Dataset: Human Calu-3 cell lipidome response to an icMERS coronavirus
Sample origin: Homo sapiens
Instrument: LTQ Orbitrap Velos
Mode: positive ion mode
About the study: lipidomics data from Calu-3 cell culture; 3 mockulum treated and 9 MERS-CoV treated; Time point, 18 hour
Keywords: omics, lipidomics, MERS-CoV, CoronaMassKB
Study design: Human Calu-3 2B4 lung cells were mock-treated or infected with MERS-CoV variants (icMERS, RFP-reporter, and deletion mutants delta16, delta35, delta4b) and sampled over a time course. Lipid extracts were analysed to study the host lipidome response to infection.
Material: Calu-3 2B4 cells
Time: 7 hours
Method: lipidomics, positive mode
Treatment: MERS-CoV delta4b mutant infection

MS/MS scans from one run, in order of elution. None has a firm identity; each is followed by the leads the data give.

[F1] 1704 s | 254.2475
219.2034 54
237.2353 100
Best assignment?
Composition C16H32NO+; not identified further. A better scan would help confirm this. Some main peaks are unassigned, so the spectrum may be mixed.

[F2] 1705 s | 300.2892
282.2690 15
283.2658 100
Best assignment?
Composition C18H38NO2+; not identified further.

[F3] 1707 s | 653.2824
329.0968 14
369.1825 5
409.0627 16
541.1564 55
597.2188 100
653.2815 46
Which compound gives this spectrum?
Mass differences fit C4H8 to 597.2188. Tentative formulas, best first: C36H40F3N2O6+ 0.36.

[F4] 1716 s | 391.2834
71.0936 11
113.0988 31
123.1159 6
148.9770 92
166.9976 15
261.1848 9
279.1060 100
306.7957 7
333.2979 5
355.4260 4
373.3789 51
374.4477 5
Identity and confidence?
Best ion formula, uncertain: C24H39O4+. Some main peaks are unassigned, so the spectrum may be mixed.

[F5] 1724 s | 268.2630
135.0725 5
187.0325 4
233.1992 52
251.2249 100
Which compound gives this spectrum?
Composition C17H34NO+; not identified further. A better scan would help confirm this.

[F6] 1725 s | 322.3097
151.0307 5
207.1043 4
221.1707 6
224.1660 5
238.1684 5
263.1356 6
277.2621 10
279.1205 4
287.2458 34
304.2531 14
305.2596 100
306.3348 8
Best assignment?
Best ion formula, uncertain: C21H40NO+. A better scan would help confirm this. Some main peaks are unassigned, so the spectrum may be mixed.

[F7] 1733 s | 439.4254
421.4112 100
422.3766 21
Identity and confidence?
Composition C27H55N2O2+; not identified further. A better scan would help confirm this.

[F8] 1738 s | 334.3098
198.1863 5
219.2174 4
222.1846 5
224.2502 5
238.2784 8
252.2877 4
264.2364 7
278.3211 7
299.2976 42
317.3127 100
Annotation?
Composition C22H40NO+; not identified further. A better scan would help confirm this. Some main peaks are unassigned, so the spectrum may be mixed.

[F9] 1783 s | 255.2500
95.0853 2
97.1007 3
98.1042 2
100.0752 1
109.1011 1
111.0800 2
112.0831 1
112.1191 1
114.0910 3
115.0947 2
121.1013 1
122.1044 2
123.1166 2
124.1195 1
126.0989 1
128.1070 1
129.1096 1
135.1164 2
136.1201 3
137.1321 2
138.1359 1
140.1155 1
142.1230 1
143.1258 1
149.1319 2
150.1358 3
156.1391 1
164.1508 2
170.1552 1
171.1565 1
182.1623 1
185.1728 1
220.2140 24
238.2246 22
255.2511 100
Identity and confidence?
Composition C16H32NO+; not identified further. What was isolated is the M+1 isotope of that ion.

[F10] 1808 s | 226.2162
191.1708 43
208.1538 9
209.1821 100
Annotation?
Composition C14H28NO+; not identified further. A better scan would help confirm this. Some main peaks are unassigned, so the spectrum may be mixed.

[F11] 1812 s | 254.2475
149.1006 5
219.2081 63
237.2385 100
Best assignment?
Composition C16H32NO+; not identified further. A better scan would help confirm this. Some main peaks are unassigned, so the spectrum may be mixed.

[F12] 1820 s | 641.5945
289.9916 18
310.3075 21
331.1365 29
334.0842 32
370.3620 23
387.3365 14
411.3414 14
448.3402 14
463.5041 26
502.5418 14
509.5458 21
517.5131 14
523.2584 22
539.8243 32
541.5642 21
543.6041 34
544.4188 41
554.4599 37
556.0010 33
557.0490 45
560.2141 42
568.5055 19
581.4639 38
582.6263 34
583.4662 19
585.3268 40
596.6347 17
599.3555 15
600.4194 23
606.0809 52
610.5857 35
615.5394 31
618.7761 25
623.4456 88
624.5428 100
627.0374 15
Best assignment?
Composition C40H78N2NaO2+; not identified further. This ion alone may not settle the call. Some main peaks are unassigned, so the spectrum may be mixed.

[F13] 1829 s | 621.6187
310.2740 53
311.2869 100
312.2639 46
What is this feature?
Best ion formula, uncertain: C40H79N2O2+. What was isolated is the M+2 isotope of that ion.

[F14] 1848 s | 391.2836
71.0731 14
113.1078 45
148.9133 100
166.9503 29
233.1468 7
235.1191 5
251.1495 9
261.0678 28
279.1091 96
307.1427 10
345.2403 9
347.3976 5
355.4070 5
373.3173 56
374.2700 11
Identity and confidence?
Best ion formula, uncertain: C24H39O4+. A better scan would help confirm this. Some main peaks are unassigned, so the spectrum may be mixed.

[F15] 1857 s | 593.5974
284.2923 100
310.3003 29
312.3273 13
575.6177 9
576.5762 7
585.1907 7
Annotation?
Best ion formula, uncertain: C38H77N2O2+. A better scan would help confirm this.

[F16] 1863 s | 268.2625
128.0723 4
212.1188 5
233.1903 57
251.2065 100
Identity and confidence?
Composition C17H34NO+; not identified further. A better scan would help confirm this. Some main peaks are unassigned, so the spectrum may be mixed.
